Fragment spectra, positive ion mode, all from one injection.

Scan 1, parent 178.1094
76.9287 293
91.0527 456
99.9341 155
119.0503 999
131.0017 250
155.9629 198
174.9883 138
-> Best ion formula, uncertain: C8H12N5+. This scan alone may not settle the call. RT = 1.9 min

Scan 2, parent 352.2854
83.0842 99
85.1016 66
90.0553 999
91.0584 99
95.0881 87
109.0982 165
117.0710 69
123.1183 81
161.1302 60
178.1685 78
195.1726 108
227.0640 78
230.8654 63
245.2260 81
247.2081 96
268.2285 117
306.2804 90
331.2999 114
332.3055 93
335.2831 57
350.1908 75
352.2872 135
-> Probably FA 18:2 amide of alanine, C21H37NO3, as [M+H]+. Confidence 0.71. RT = 6.7 min.
Peaks:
m/z 352.2872 C21H38NO3+ (precursor)
m/z 306.2804 C20H36NO+ loss of CH2O2
m/z 245.2260 C18H29+ loss of C3H9NO3
m/z 90.0553 C3H8NO2+
m/z 85.1016 C6H13+

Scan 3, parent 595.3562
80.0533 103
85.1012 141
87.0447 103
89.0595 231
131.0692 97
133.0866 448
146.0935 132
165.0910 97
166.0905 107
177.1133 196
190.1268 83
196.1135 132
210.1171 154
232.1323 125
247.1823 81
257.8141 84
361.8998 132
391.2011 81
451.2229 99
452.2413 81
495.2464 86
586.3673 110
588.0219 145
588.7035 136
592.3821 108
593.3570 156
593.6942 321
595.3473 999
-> By mass alone: 133.0866 C6H13O3+, 89.0595 C4H9O2+, 87.0447 C4H7O2+, 85.1012 C6H13+. Possible markers: 133.0866 (polyethylene glycol unit), 89.0595 (polyethylene glycol unit). Formula: undetermined. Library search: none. RT = 6.2 min

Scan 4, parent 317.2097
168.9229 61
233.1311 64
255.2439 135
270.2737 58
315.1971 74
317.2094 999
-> Best ion formula, uncertain: C20H29O3+. This scan alone may not settle the call. RT = 6.0 min

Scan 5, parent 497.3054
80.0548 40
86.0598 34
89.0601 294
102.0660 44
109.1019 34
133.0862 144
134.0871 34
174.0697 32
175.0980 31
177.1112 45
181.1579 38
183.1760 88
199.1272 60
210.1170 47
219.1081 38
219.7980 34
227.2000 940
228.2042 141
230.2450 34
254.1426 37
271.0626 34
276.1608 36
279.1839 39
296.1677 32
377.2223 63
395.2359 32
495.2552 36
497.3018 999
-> By mass alone: 133.0862 C6H13O3+, 89.0601 C4H9O2+. Possible markers: 133.0862 (polyethylene glycol unit), 89.0601 (polyethylene glycol unit). Formula: undetermined. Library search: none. RT = 6.2 min

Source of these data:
Species: Homo sapiens
MS platform: maXis
Study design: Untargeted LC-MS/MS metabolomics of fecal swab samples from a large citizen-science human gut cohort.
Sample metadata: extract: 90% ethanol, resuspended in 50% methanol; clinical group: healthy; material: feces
Project: AmericanGut3K dataset
